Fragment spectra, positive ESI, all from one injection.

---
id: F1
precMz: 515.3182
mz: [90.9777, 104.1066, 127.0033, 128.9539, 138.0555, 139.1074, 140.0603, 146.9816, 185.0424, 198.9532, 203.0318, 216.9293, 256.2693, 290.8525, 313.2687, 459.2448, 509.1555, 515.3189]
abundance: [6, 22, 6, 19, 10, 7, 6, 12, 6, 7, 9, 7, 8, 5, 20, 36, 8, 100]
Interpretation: Tentative composition C25H48NaO9+. This ion alone may not settle the call. Retention 390 s.

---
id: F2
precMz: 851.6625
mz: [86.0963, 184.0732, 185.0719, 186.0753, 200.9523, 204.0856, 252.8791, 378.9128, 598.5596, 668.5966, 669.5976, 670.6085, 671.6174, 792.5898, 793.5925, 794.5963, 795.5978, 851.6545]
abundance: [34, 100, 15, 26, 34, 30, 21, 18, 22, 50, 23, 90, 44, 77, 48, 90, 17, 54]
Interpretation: Mass differences fit C3H9N to 792.5898. Low-mass fragments fit 86.0963 C5H12N+. Retention 392 s.

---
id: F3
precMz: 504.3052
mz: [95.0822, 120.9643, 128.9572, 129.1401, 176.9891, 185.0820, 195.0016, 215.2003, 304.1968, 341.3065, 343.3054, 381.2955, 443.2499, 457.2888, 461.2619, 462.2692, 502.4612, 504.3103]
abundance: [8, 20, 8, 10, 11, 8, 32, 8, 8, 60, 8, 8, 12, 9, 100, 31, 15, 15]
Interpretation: A weak lead: LPE 18:0, C23H48NO7P, [M+Na]+. Retention 393 s.

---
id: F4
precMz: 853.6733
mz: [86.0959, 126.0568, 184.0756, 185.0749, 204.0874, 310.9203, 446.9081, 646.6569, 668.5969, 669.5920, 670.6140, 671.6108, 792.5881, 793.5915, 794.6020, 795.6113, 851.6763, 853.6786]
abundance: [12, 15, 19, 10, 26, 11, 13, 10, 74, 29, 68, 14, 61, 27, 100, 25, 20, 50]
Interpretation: Probably SM 42:1;O3, C47H95N2O7P, as [M+Na]+. A better scan would help confirm this. Retention 395 s.

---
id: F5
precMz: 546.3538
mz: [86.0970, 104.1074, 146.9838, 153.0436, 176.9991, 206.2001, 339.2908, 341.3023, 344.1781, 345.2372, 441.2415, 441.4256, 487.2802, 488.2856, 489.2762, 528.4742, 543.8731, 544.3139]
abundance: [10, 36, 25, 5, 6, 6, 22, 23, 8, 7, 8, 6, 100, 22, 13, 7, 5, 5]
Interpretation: Mass differences fit C3H9N to 487.2802. A weak lead: LPC 18:0, C26H54NO7P, [M+Na]+. Retention 397 s.

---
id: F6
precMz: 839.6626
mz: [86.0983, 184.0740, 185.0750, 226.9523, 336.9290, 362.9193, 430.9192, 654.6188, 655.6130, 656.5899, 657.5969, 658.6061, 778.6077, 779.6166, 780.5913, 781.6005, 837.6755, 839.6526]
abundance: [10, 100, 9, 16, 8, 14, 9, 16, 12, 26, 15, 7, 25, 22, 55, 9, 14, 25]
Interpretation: Tentative composition C46H93N2NaO7P+. Retention 400 s.

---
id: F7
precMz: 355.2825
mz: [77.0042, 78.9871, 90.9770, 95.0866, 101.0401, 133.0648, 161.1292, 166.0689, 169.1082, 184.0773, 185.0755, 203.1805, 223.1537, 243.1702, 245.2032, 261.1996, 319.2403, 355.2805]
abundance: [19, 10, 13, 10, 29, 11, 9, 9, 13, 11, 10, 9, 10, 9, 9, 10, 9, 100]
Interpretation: Low-mass fragments fit 169.1082 C7H13N4O+. Retention 402 s.

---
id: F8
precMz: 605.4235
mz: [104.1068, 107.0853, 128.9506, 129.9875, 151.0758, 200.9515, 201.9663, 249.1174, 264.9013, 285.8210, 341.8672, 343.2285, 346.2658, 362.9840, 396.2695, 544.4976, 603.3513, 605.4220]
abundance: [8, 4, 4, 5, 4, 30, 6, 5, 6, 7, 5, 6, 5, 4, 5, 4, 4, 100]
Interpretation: Low-mass fragments fit 151.0758 C9H11O2+, 107.0853 C8H11+, 104.1068 C5H14NO+. Retention 403 s.

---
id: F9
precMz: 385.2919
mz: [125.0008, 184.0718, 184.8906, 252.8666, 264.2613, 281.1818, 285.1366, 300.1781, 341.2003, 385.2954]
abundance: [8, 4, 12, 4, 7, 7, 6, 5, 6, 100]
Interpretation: Reads as siloxane background ion. A better scan would help confirm this. Retention 405 s.

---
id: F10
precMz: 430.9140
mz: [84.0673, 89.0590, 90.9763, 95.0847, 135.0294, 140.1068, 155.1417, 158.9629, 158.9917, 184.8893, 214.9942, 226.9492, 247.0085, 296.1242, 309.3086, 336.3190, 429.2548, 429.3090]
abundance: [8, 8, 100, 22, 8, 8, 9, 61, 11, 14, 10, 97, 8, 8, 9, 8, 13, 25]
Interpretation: Reads as inorganic or metal-containing ion. A better scan would help confirm this. Retention 409 s.

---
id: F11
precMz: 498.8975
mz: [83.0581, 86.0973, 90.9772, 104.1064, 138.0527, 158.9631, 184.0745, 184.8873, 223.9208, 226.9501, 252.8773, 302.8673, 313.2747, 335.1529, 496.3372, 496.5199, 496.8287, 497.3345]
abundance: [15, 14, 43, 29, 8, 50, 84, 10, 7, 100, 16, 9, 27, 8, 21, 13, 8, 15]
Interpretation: Reads as inorganic or metal-containing ion. A better scan would help confirm this. Retention 409 s.

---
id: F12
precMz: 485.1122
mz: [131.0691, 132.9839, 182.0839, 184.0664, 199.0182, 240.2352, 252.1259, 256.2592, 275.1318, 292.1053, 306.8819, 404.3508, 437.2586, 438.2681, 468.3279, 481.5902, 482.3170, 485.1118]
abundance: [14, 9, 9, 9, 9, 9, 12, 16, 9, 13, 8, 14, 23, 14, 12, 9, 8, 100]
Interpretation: The ion is C23H21F3N2NaO3S+. This ion alone may not settle the call. Retention 410 s.

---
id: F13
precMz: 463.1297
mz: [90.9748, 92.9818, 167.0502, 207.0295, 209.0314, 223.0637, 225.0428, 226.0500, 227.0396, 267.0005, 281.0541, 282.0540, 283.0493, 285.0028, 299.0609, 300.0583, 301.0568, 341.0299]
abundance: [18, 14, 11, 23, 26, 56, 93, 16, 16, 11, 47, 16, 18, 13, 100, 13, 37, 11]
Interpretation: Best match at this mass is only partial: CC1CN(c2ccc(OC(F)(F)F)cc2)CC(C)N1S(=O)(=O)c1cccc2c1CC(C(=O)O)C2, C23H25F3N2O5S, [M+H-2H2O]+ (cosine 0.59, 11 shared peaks). Retention 410 s.

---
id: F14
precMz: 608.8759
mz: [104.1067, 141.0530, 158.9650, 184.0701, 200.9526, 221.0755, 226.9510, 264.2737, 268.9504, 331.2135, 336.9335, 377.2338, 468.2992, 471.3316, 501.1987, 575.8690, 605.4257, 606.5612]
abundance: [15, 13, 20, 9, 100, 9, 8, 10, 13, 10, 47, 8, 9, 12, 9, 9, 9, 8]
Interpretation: Reads as inorganic or metal-containing ion. A better scan would help confirm this. Retention 411 s.

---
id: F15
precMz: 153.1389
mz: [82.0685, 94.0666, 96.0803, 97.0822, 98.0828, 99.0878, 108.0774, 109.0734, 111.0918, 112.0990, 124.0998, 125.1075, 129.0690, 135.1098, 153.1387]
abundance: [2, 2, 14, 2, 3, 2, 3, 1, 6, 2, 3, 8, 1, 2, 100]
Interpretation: Mass differences fit C2H4 to 125.1075, C3H6 to 111.0918. The ion is C9H17N2+. A better scan would help confirm this. Retention 414 s.

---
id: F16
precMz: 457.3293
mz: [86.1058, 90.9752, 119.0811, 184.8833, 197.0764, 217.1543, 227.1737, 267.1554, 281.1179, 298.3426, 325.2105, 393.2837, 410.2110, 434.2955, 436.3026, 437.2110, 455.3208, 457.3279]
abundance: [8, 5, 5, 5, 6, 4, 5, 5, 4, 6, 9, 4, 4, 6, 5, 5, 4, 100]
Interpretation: The ion is C27H46NaO4+. This ion alone may not settle the call. Retention 416 s.

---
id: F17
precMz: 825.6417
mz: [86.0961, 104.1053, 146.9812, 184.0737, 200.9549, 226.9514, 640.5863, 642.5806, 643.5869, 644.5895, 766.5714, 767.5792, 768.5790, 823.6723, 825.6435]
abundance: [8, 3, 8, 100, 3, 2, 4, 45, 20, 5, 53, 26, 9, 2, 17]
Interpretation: Tentative composition C45H91N2NaO7P+. A better scan would help confirm this. Retention 419 s.

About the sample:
Organism: Cutibacterium acnes
Instrument: maXis
Preparation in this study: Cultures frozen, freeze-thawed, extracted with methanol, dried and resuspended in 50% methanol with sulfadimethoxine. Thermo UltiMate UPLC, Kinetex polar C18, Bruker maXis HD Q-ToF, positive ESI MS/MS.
Extract: methanol
Strain: Propionibacterium acnes HL053PA1
Time: 72 h anaerobic incubation
Material: bacterial culture
Medium: fecal culture medium with bile salts
Method: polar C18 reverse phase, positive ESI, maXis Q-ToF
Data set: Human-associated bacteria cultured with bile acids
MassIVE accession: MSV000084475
